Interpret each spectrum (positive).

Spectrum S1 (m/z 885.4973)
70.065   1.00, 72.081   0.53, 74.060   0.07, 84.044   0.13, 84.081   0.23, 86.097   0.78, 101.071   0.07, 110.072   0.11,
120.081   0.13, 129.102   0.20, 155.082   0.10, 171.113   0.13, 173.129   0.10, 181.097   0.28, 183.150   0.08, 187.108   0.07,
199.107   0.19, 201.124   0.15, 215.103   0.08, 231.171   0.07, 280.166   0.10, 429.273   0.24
Small ions: 173.129 C8H17N2O2+, 171.113 C8H15N2O2+, 155.082 C7H11N2O2+, 129.102 C6H13N2O+, 120.081 C8H10N+, 110.072 C5H8N3+, 101.071 C4H9N2O+, 86.097 C5H12N+, 84.081 C5H10N+, 84.044 C4H6NO+, 74.060 C3H8NO+, 72.081 C4H10N+, 70.065 C4H8N+. Formula: undetermined. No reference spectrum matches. Retention time: 202 s.

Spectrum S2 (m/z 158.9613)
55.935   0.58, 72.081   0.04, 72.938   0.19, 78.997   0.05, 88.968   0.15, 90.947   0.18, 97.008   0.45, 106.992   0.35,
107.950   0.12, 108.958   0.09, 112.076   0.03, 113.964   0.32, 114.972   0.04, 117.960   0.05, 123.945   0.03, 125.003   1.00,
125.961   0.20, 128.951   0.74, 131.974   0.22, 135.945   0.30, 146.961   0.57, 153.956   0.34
Reads as inorganic or metal-containing ion. Confidence 0.80. Retention time: 211 s.

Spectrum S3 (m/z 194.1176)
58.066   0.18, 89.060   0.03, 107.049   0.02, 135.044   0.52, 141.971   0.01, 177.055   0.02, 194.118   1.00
Tentatively (4-carboxyphenyl)methyl-trimethylazanium, C[N+](C)(C)Cc1ccc(C(=O)O)cc1 (C11H16NO2, [M]+). Confidence 0.57. Retention time: 185 s.
Ranked candidates for C11H16NO2 [M]+: (4-carboxyphenyl)methyl-trimethylazanium, C[N+](C)(C)Cc1ccc(C(=O)O)cc1: 57%; (3-carboxyphenyl)methyl-trimethylazanium, C[N+](C)(C)Cc1cccc(C(=O)O)c1: 6%; not listed: 37%
Annotated peaks: 194.118 precursor; 135.044 C8H7O2+ (loss of C3H9N); 107.049 C7H7O+ (loss of C4H9NO); 58.066 C3H8N+ (loss of C8H8O2)

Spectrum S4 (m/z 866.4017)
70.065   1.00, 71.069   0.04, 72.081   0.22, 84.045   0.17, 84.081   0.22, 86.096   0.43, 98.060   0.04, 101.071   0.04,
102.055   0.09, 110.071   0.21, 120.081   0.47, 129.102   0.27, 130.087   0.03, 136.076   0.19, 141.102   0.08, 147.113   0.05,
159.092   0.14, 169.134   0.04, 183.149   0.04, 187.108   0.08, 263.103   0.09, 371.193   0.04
Small ions: 159.092 C10H11N2+, 141.102 C7H13N2O+, 129.102 C6H13N2O+, 120.081 C8H10N+, 110.071 C5H8N3+, 102.055 C4H8NO2+, 86.096 C5H12N+, 84.081 C5H10N+, 84.045 C4H6NO+, 72.081 C4H10N+, 70.065 C4H8N+. Formula: undetermined. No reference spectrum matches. Retention time: 191 s.

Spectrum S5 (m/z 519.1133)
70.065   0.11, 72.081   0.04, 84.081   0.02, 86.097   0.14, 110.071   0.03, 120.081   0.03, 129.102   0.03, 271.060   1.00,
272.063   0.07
Small ions: 86.097 C5H12N+, 70.065 C4H8N+. Formula: undetermined. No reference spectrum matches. Retention time: 205 s.

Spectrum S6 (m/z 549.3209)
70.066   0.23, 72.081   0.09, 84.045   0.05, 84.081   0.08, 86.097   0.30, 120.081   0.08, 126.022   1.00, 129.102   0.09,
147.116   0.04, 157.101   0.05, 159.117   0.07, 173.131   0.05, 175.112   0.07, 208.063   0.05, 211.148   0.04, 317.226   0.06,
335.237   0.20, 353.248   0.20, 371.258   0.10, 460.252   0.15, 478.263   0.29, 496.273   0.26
Ion formula probably C26H49N2O8S+. This ion alone may not settle the call. Confidence 0.71. Retention time: 210 s.
Annotated peaks: 496.273 C26H42NO6S+ (loss of 2 H2O + NH3); 478.263 C26H40NO5S+ (loss of H9NO3); 460.252 C26H38NO4S+ (loss of H11NO4); 371.258 C24H35O3+ (loss of C2H14N2O5S); 317.226 C16H33N2O2S+; 175.112 C12H15O+; 159.117 C12H15+; 157.101 C12H13+; 147.116 C11H15+; 129.102 C6H13N2O+; 126.022 C2H8NO3S+; 120.081 C8H10N+; 86.097 C5H12N+; 84.081 C5H10N+; 84.045 C4H6NO+; 72.081 C4H10N+; 70.066 C4H8N+

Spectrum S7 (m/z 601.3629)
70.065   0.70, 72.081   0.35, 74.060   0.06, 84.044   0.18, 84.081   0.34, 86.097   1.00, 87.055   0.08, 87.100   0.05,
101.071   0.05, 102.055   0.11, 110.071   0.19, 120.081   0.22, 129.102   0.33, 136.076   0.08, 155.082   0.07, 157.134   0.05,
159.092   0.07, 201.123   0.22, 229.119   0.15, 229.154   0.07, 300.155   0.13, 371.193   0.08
Small ions: 159.092 C10H11N2+, 157.134 C8H17N2O+, 155.082 C7H11N2O2+, 136.076 C8H10NO+, 129.102 C6H13N2O+, 120.081 C8H10N+, 110.071 C5H8N3+, 102.055 C4H8NO2+, 101.071 C4H9N2O+, 87.055 C3H7N2O+, 86.097 C5H12N+, 84.081 C5H10N+, 84.044 C4H6NO+, 74.060 C3H8NO+, 72.081 C4H10N+, 70.065 C4H8N+. Formula: undetermined. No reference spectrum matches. Retention time: 198 s.

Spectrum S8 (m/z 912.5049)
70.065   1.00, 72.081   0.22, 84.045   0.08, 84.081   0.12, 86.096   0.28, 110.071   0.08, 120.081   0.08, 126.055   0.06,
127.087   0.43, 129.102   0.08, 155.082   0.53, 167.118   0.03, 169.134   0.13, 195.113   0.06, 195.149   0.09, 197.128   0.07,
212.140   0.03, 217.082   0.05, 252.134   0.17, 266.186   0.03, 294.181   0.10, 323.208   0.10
Small ions: 169.134 C9H17N2O+, 155.082 C7H11N2O2+, 129.102 C6H13N2O+, 127.087 C6H11N2O+, 126.055 C6H8NO2+, 120.081 C8H10N+, 110.071 C5H8N3+, 86.096 C5H12N+, 84.081 C5H10N+, 84.045 C4H6NO+, 72.081 C4H10N+, 70.065 C4H8N+. Formula: undetermined. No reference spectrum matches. Retention time: 188 s.

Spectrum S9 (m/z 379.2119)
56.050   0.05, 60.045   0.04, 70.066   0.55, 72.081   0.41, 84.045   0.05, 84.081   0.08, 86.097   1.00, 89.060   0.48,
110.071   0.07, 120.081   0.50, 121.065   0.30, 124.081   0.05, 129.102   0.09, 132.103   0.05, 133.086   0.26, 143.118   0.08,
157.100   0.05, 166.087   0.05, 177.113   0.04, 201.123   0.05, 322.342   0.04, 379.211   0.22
Small ions: 166.087 C9H12NO2+, 133.086 C6H13O3+, 121.065 C8H9O+, 120.081 C8H10N+, 110.071 C5H8N3+, 89.060 C4H9O2+, 86.097 C5H12N+, 84.081 C5H10N+, 84.045 C4H6NO+, 72.081 C4H10N+, 70.066 C4H8N+, 56.050 C3H6N+. Formula: undetermined. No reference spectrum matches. Retention time: 198 s.

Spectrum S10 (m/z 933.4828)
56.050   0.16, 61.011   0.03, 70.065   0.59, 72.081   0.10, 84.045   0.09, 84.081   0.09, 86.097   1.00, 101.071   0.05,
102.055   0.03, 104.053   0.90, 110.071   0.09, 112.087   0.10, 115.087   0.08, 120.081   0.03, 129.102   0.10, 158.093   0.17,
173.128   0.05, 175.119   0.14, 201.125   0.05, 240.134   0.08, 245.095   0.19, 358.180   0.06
Small ions: 158.093 C6H12N3O2+, 129.102 C6H13N2O+, 115.087 C5H11N2O+, 110.071 C5H8N3+, 101.071 C4H9N2O+, 86.097 C5H12N+, 84.081 C5H10N+, 84.045 C4H6NO+, 72.081 C4H10N+, 70.065 C4H8N+, 56.050 C3H6N+. Formula: undetermined. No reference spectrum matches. Retention time: 191 s.

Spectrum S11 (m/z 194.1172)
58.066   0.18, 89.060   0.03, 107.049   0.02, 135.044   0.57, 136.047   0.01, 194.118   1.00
Tentatively (4-carboxyphenyl)methyl-trimethylazanium, C[N+](C)(C)Cc1ccc(C(=O)O)cc1 (C11H16NO2, [M]+). Confidence 0.58. Retention time: 217 s.
Ranked candidates for C11H16NO2 [M]+: (4-carboxyphenyl)methyl-trimethylazanium, C[N+](C)(C)Cc1ccc(C(=O)O)cc1: 58%; (3-carboxyphenyl)methyl-trimethylazanium, C[N+](C)(C)Cc1cccc(C(=O)O)c1: 6%; not listed: 36%
Annotated peaks: 194.118 precursor; 135.044 C8H7O2+ (loss of C3H9N); 58.066 C3H8N+ (loss of C8H8O2)

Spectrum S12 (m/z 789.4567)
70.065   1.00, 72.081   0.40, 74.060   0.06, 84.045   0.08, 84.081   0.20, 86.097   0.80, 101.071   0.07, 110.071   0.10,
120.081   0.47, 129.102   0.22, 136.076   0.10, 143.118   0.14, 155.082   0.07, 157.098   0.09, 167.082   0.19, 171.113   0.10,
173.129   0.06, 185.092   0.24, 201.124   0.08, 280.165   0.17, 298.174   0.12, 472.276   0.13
Small ions: 173.129 C8H17N2O2+, 171.113 C8H15N2O2+, 167.082 C8H11N2O2+, 157.098 C7H13N2O2+, 155.082 C7H11N2O2+, 143.118 C7H15N2O+, 136.076 C8H10NO+, 129.102 C6H13N2O+, 120.081 C8H10N+, 110.071 C5H8N3+, 101.071 C4H9N2O+, 86.097 C5H12N+, 84.081 C5H10N+, 84.045 C4H6NO+, 74.060 C3H8NO+, 72.081 C4H10N+, 70.065 C4H8N+. Formula: undetermined. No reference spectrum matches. Retention time: 209 s.

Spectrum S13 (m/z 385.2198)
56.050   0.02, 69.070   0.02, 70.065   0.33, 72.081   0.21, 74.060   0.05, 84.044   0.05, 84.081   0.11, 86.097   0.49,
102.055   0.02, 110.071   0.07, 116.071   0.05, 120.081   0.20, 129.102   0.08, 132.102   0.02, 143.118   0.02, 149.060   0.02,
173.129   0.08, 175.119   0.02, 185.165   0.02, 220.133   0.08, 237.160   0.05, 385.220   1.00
Small ions: 173.129 C8H17N2O2+, 129.102 C6H13N2O+, 120.081 C8H10N+, 116.071 C5H10NO2+, 110.071 C5H8N3+, 86.097 C5H12N+, 84.081 C5H10N+, 84.044 C4H6NO+, 74.060 C3H8NO+, 72.081 C4H10N+, 70.065 C4H8N+. Candidate ion formulas, none certain: C16H29N6O5+ (100% of fragment height). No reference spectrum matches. Retention time: 185 s.

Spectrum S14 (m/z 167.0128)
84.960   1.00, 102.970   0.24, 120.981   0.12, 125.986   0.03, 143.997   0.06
Reads as inorganic or metal-containing ion. Confidence 0.80. Retention time: 210 s.

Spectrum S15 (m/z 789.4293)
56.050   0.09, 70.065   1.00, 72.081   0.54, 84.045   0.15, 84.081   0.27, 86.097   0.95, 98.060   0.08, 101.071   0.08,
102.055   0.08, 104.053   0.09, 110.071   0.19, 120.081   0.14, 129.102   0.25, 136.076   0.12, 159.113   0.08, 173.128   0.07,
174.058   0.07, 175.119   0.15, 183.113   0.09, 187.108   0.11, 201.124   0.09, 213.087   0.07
Ion formula probably C33H61N10O10S+. This scan alone may not settle the call. Confidence 0.69. Retention time: 188 s.
Annotated peaks: 201.124 C9H17N2O3+; 187.108 C8H15N2O3+; 175.119 C6H15N4O2+; 174.058 C7H12NO2S+; 173.128 C8H17N2O2+; 159.113 C7H15N2O2+; 136.076 C8H10NO+; 129.102 C6H13N2O+; 120.081 C8H10N+; 110.071 C5H8N3+; 104.053 C4H10NS+; 102.055 C4H8NO2+; 101.071 C4H9N2O+; 98.060 C5H8NO+; 86.097 C5H12N+; 84.081 C5H10N+; 84.045 C4H6NO+; 72.081 C4H10N+; 70.065 C4H8N+; 56.050 C3H6N+
